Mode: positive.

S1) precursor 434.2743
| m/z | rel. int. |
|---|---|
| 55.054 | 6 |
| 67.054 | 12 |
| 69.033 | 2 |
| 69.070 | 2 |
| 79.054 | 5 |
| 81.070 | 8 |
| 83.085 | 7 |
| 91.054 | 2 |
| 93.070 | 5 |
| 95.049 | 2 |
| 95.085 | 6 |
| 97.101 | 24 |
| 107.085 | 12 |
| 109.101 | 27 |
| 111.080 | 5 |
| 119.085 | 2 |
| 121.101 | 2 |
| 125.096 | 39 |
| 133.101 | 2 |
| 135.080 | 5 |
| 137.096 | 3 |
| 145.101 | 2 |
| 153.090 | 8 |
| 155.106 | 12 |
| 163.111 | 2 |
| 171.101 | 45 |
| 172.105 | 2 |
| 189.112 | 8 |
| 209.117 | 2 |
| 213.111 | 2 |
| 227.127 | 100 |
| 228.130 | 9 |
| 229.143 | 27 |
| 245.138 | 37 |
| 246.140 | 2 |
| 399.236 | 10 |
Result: Ion formula probably C21H40NO8+. tR 10.2 min.
Annotated peaks: 55.054 = C4H7+; 67.054 = C5H7+; 79.054 = C6H7+; 81.070 = C6H9+; 83.085 = C6H11+; 93.070 = C7H9+; 95.085 = C7H11+; 97.101 = C7H13+; 107.085 = C8H11+; 109.101 = C8H13+; 111.080 = C7H11O+; 125.096 = C8H13O+; 135.080 = C9H11O+; 153.090 = C9H13O2+; 155.106 = C9H15O2+; 171.101 = C9H15O3+; 189.112 = C9H17O4+; 227.127 = C12H19O4+; 229.143 = C12H21O4+; 245.138 = C12H21O5+; 399.236 = C21H35O7+ (loss of H2O + NH3)

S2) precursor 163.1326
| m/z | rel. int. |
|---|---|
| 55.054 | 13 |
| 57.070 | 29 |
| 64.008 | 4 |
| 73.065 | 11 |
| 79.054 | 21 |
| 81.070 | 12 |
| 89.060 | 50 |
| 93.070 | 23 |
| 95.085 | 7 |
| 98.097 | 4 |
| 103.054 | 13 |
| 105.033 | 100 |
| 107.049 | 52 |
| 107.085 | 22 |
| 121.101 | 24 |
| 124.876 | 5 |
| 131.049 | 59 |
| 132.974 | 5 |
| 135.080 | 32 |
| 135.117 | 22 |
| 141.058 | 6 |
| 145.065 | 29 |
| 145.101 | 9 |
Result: Ion C8H19O3+, likely [M+H]+ of C8H18O3; structure open. tR 10.2 min.

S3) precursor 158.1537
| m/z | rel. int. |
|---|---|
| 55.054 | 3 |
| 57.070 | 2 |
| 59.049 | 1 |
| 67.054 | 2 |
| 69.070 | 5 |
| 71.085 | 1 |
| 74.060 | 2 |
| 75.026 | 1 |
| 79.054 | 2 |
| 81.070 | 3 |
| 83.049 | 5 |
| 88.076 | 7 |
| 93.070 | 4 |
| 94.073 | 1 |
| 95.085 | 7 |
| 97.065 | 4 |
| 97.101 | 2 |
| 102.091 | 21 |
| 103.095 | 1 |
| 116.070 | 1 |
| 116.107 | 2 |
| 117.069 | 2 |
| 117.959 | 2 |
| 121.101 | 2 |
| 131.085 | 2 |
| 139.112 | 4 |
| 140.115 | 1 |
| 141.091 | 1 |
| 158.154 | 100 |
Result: Ion C9H20NO+, likely [M+H]+ of C9H19NO; structure open. Estimated probability 0.80. tR 10.2 min.
Candidates for C9H19NO [M+H]+, with the chance of each: 6-methyloctanamide, CCC(C)CCCCC(N)=O (10%); 4,6-dimethylheptanamide, CC(C)CC(C)CCC(N)=O (7%); 7-methyloctanamide, CC(C)CCCCCC(N)=O (in silico) (3%); 2-methyloctanamide, CCCCCCC(C)C(N)=O (3%); something else (77%)
Annotated peaks: 55.054 = C4H7+; 57.070 = C4H9+; 67.054 = C5H7+ (loss of C4H13NO); 69.070 = C5H9+ (loss of C4H11NO); 74.060 = C3H8NO+ (loss of C6H12); 79.054 = C6H7+ (loss of C3H13NO); 81.070 = C6H9+ (loss of C3H11NO); 83.049 = C5H7O+ (loss of C4H13N); 88.076 = C4H10NO+ (loss of C5H10); 95.085 = C7H11+ (loss of C2H9NO); 97.101 = C7H13+ (loss of C2H7NO); 102.091 = C5H12NO+ (loss of C4H8); 116.107 = C6H14NO+ (loss of C3H6); 158.154 = C9H20NO+ (precursor)

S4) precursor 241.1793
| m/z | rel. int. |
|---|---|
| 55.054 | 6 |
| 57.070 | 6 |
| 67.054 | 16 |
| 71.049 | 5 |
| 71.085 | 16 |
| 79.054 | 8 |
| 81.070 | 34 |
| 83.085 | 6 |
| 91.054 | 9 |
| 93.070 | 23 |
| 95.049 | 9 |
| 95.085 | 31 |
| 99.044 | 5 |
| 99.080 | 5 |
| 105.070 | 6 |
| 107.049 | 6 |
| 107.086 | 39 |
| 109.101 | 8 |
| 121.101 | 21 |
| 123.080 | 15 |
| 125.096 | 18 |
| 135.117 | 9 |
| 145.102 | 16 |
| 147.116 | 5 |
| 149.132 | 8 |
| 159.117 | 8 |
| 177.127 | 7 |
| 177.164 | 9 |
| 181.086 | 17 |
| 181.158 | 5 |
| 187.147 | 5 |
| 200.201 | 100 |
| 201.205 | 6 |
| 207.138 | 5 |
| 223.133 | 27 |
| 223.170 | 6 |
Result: Ion C14H25O3+, likely [M+H]+ of C14H24O3; structure open. Estimated probability 0.92. tR 10.2 min.
Annotated peaks: 55.054 = C4H7+; 57.070 = C4H9+; 67.054 = C5H7+; 71.049 = C4H7O+; 71.085 = C5H11+; 79.054 = C6H7+; 81.070 = C6H9+; 83.085 = C6H11+; 91.054 = C7H7+; 93.070 = C7H9+; 95.049 = C6H7O+; 95.085 = C7H11+; 99.044 = C5H7O2+; 99.080 = C6H11O+; 105.070 = C8H9+; 107.049 = C7H7O+; 107.086 = C8H11+; 109.101 = C8H13+; 121.101 = C9H13+; 123.080 = C8H11O+; 125.096 = C8H13O+; 135.117 = C10H15+; 145.102 = C11H13+ (loss of C3H12O3); 147.116 = C11H15+ (loss of C3H10O3); 149.132 = C11H17+ (loss of C3H8O3); 159.117 = C12H15+ (loss of C2H10O3); 177.127 = C12H17O+ (loss of C2H8O2); 177.164 = C13H21+ (loss of CH2O2 + H2O); 181.158 = C12H21O+ (loss of C2H4O2); 187.147 = C14H19+ (loss of 3 H2O); 207.138 = C13H19O2+ (loss of CH6O)

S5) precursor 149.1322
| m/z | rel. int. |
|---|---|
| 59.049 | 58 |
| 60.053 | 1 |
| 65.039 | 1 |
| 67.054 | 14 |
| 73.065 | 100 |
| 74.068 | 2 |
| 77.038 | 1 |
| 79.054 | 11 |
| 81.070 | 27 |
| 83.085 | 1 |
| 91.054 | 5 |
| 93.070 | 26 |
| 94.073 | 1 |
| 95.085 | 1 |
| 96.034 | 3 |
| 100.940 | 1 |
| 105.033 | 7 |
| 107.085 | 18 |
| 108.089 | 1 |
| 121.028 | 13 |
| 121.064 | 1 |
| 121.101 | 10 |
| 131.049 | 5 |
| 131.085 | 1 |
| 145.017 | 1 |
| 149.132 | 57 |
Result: Ion formula C11H17+; adduct and structure open. tR 10.3 min.

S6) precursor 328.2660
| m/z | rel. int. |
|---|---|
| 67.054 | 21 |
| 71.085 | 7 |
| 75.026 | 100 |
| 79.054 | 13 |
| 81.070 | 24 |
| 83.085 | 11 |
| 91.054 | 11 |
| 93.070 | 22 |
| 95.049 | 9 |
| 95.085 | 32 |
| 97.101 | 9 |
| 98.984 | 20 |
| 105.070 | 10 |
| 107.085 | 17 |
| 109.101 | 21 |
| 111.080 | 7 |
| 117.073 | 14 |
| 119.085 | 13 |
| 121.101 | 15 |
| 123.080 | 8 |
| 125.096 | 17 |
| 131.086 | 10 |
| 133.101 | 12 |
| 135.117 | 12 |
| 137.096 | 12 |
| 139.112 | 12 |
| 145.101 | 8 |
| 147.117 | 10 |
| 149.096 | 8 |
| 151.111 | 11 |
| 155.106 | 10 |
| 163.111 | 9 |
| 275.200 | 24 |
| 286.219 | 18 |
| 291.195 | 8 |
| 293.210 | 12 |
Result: Mass differences fit C3H6 to 286.219. Formula candidates: C19H38NOS+, score 0.74. If right, neutral C19H37NOS, [M+H]+. Under C19H38NOS+: assigned ions: 286.219 C16H32NOS+, 163.111 C11H15O+, 151.111 C10H15O+, 149.096 C10H13O+, 147.117 C11H15+, 145.101 C11H13+, 139.112 C9H15O+, 137.096 C9H13O+, 135.117 C10H15+, 133.101 C10H13+, 131.086 C10H11+, 125.096 C8H13O+, 123.080 C8H11O+, 121.101 C9H13+, 119.085 C9H11+, 117.073 C6H13S+, 111.080 C7H11O+, 109.101 C8H13+, 107.085 C8H11+, 105.070 C8H9+, 97.101 C7H13+, 95.085 C7H11+, 95.049 C6H7O+, 93.070 C7H9+, 91.054 C7H7+, 83.085 C6H11+, 81.070 C6H9+, 79.054 C6H7+, 75.026 C3H7S+, 71.085 C5H11+, 67.054 C5H7+. tR 10.3 min.

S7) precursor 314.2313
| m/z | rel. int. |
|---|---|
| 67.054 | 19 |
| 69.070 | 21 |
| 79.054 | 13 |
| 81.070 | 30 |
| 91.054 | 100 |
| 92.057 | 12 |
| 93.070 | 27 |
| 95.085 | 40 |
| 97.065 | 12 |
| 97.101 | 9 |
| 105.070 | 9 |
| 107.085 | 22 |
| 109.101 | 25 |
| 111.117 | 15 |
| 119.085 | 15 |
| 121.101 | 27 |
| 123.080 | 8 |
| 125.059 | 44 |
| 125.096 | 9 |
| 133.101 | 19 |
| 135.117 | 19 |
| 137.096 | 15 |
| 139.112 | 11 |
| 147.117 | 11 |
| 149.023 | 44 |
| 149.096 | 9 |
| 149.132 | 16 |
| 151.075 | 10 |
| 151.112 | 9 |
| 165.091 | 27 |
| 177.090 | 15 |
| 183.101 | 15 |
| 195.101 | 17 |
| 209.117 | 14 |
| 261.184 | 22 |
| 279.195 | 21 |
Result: Mass differences fit H2O + NH3 to 279.195. Fragments with one fitting formula: 151.112 C10H15O+, 149.132 C11H17+, 139.112 C9H15O+, 137.096 C9H13O+, 135.117 C10H15+, 125.096 C8H13O+, 125.059 C7H9O2+, 123.080 C8H11O+, 121.101 C9H13+, 111.117 C8H15+, 109.101 C8H13+, 107.085 C8H11+, 105.070 C8H9+, 97.101 C7H13+, 97.065 C6H9O+, 95.085 C7H11+, 93.070 C7H9+, 91.054 C7H7+, 81.070 C6H9+, 79.054 C6H7+, 69.070 C5H9+, 67.054 C5H7+. Possible markers: 91.054 (benzyl or tropylium). tR 10.3 min.

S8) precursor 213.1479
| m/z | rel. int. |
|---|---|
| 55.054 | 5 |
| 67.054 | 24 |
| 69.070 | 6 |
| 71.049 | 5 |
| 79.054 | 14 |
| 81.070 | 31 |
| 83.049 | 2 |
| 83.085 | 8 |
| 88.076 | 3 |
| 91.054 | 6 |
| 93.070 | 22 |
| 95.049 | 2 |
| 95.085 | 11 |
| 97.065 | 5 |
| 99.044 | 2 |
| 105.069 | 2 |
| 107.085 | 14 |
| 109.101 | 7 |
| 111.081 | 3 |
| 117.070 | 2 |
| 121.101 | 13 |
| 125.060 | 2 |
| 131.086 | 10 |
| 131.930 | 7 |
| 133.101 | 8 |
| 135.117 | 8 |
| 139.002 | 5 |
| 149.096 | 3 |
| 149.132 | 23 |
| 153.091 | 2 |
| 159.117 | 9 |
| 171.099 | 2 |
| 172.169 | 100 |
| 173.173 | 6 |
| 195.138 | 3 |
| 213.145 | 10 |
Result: Ion formula C12H21O3+; adduct and structure open. Estimated probability 1.00. tR 10.4 min.
Candidates for C12H22O4 [M+H-H2O]+, with the chance of each: Dodecanedioic acid, O=C(O)CCCCCCCCCCC(=O)O (13%); something else (87%)
Annotated peaks: 55.054 = C4H7+; 67.054 = C5H7+; 69.070 = C5H9+; 71.049 = C4H7O+; 79.054 = C6H7+; 81.070 = C6H9+; 83.085 = C6H11+; 91.054 = C7H7+; 93.070 = C7H9+; 95.085 = C7H11+; 97.065 = C6H9O+; 107.085 = C8H11+; 109.101 = C8H13+; 121.101 = C9H13+ (loss of C3H8O3); 131.086 = C10H11+ (loss of C2H10O3); 133.101 = C10H13+ (loss of C2H8O3); 135.117 = C10H15+ (loss of C2H6O3); 149.132 = C11H17+ (loss of CH2O2 + H2O); 159.117 = C12H15+ (loss of 3 H2O)

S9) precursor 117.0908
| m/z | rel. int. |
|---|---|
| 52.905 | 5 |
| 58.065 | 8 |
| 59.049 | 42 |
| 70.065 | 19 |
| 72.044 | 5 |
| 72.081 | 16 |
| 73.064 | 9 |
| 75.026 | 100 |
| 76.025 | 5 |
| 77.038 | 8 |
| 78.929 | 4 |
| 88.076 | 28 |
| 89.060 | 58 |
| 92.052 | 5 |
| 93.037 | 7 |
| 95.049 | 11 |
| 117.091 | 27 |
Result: Mass differences fit C2H4 to 89.060. Fragments with one fitting formula: 89.060 C4H9O2+, 88.076 C4H10NO+, 72.081 C4H10N+, 72.044 C3H6NO+, 70.065 C4H8N+, 59.049 C3H7O+, 58.065 C3H8N+. Possible markers: 89.060 (polyethylene glycol unit), 70.065 (proline immonium). tR 10.4 min.

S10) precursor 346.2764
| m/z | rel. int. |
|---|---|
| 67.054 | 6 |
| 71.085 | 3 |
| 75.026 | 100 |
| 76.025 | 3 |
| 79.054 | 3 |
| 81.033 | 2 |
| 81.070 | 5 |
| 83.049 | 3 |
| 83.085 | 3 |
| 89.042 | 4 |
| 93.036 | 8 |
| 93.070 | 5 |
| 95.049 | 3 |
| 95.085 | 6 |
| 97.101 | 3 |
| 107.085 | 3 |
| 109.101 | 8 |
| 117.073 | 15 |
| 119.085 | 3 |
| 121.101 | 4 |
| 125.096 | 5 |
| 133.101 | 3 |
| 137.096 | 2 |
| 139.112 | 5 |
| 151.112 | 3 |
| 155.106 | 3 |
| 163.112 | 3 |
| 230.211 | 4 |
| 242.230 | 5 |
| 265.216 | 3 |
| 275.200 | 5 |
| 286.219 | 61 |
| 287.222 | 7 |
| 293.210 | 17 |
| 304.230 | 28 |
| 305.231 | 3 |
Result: Mass differences fit C3H6 to 304.230. Fragments with one fitting formula: 139.112 C9H15O+, 109.101 C8H13+, 95.085 C7H11+, 67.054 C5H7+. Formula candidates: C19H40NO2S+, score 0.23. tR 10.4 min.

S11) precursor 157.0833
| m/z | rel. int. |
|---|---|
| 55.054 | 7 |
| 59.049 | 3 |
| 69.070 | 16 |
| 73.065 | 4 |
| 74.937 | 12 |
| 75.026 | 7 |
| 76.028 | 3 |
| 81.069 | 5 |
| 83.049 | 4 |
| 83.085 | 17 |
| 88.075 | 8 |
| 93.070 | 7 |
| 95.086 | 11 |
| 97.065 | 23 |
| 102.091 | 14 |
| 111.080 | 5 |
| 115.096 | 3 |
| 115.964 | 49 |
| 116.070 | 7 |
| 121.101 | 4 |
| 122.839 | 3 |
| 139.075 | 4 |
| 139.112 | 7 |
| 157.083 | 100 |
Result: Ion formula probably C6H14NaO3+. This spectrum alone may not be enough to confirm it. tR 10.4 min.

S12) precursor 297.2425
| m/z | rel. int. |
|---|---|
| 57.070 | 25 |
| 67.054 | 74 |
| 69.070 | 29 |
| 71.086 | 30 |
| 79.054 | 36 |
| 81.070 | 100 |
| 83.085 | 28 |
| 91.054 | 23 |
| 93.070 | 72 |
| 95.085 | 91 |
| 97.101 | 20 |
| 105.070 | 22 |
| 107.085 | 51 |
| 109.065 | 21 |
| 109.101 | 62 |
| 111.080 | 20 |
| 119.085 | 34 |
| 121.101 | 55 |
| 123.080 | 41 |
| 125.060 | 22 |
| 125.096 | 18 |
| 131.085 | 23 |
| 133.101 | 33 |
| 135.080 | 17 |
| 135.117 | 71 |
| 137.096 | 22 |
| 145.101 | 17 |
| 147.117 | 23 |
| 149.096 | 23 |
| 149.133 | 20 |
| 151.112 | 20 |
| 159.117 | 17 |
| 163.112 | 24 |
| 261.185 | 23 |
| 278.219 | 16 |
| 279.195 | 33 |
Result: A weak lead: FA 18:1;O2, C18H34O4, [M+H-H2O]+. Estimated probability 0.51. tR 10.5 min.
Annotated peaks: 57.070 = C4H9+; 67.054 = C5H7+; 69.070 = C5H9+; 71.086 = C5H11+; 79.054 = C6H7+; 81.070 = C6H9+; 83.085 = C6H11+; 91.054 = C7H7+; 93.070 = C7H9+; 95.085 = C7H11+; 97.101 = C7H13+; 105.070 = C8H9+; 107.085 = C8H11+; 109.065 = C7H9O+; 109.101 = C8H13+; 111.080 = C7H11O+; 119.085 = C9H11+; 121.101 = C9H13+; 123.080 = C8H11O+; 125.060 = C7H9O2+; 125.096 = C8H13O+; 131.085 = C10H11+; 133.101 = C10H13+; 135.080 = C9H11O+; 135.117 = C10H15+; 137.096 = C9H13O+; 145.101 = C11H13+; 147.117 = C11H15+; 149.096 = C10H13O+; 149.133 = C11H17+; 151.112 = C10H15O+; 159.117 = C12H15+; 163.112 = C11H15O+

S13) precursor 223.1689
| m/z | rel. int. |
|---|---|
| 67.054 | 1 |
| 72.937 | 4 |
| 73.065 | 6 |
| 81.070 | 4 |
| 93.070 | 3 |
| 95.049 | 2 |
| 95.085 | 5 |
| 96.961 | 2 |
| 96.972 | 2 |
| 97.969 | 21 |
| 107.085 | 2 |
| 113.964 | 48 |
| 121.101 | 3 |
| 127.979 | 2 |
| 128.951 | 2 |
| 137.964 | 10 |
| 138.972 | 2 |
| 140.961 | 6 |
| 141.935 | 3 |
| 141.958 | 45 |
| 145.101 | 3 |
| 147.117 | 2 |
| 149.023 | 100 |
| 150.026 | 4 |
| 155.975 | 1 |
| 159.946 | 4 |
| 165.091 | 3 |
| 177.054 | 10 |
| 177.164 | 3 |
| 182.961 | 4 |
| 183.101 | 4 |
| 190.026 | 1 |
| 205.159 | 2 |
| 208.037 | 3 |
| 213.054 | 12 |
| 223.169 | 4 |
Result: Ion formula probably C14H23O2+. This spectrum alone may not be enough to confirm it. Much of the strong signal is not assigned to this ion. tR 10.5 min.

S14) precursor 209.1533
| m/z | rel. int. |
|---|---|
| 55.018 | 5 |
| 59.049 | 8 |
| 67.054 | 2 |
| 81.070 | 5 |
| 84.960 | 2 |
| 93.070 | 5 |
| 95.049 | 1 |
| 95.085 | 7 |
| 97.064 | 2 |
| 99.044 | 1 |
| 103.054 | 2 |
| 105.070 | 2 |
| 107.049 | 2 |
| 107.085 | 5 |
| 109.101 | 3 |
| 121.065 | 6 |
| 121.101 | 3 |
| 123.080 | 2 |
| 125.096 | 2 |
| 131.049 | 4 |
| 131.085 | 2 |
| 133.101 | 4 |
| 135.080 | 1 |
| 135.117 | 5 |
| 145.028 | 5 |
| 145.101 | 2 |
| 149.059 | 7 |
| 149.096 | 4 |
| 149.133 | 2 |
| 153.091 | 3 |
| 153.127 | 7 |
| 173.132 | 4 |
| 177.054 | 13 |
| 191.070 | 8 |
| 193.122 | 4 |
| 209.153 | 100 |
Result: Ion C13H21O2+, likely [M+H]+ of C13H20O2; structure open. Estimated probability 0.84. tR 10.5 min.
Annotated peaks: 55.018 = C3H3O+; 59.049 = C3H7O+; 67.054 = C5H7+; 81.070 = C6H9+; 93.070 = C7H9+; 95.049 = C6H7O+; 95.085 = C7H11+; 97.064 = C6H9O+; 99.044 = C5H7O2+; 103.054 = C8H7+; 105.070 = C8H9+; 107.049 = C7H7O+; 107.085 = C8H11+; 109.101 = C8H13+; 121.065 = C8H9O+ (loss of C5H12O); 121.101 = C9H13+ (loss of C4H8O2); 123.080 = C8H11O+ (loss of C5H10O); 125.096 = C8H13O+ (loss of C5H8O); 131.085 = C10H11+ (loss of C3H10O2); 133.101 = C10H13+ (loss of C3H8O2); 135.080 = C9H11O+ (loss of C4H10O); 135.117 = C10H15+ (loss of C3H6O2); 145.101 = C11H13+ (loss of C2H8O2); 149.096 = C10H13O+ (loss of C3H8O); 149.133 = C11H17+ (loss of C2H4O2); 153.091 = C9H13O2+ (loss of C4H8); 153.127 = C10H17O+ (loss of C3H4O); 173.132 = C13H17+ (loss of 2 H2O); 193.122 = C12H17O2+ (loss of CH4); 209.153 = C13H21O2+ (precursor)

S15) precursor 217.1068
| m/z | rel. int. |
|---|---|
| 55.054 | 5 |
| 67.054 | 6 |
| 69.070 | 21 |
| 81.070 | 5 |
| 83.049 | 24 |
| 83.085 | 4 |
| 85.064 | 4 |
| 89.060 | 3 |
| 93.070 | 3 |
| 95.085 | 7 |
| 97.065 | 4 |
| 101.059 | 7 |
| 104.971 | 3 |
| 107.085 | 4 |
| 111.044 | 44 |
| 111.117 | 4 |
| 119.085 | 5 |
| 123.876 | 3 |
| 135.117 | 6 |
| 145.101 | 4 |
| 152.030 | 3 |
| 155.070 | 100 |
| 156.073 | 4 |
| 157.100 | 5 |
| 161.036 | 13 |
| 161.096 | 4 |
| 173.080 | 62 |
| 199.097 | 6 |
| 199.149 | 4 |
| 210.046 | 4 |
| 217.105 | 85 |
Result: [M+H]+ of C10H16O5; a weak lead is Lactone G (AA-DEG), O=C1CCCCC(=O)OCCOCCO1 or something close to it. Estimated probability 0.65. tR 10.5 min.
Candidates, with the chance of each: Lactone G (AA-DEG), O=C1CCCCC(=O)OCCOCCO1 as [M+H]+ (32%); bis(2-hydroxyethyl) hexanedioate, O=C(CCCCC(=O)OCCO)OCCO as [M+H-H2O]+ (7%); 6-[2-(2-hydroxyethoxy)ethoxy]-6-oxohexanoic acid, O=C(O)CCCCC(=O)OCCOCCO as [M+H-H2O]+ (6%); something else (55%)
Annotated peaks: 55.054 = C4H7+; 67.054 = C5H7+; 69.070 = C5H9+; 81.070 = C6H9+; 83.049 = C5H7O+; 83.085 = C6H11+; 95.085 = C7H11+; 97.065 = C6H9O+; 101.059 = C5H9O2+; 107.085 = C8H11+; 111.044 = C6H7O2+; 119.085 = C9H11+ (loss of CH6O5); 155.070 = C8H11O3+ (loss of C2H6O2); 173.080 = C8H13O4+ (loss of C2H4O); 199.097 = C10H15O4+ (loss of H2O); 217.105 = C10H17O5+ (precursor)

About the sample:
Listed for the study as a whole: Bacteria, Fungi
Mass spectrometer: Q Exactive Plus
Preparation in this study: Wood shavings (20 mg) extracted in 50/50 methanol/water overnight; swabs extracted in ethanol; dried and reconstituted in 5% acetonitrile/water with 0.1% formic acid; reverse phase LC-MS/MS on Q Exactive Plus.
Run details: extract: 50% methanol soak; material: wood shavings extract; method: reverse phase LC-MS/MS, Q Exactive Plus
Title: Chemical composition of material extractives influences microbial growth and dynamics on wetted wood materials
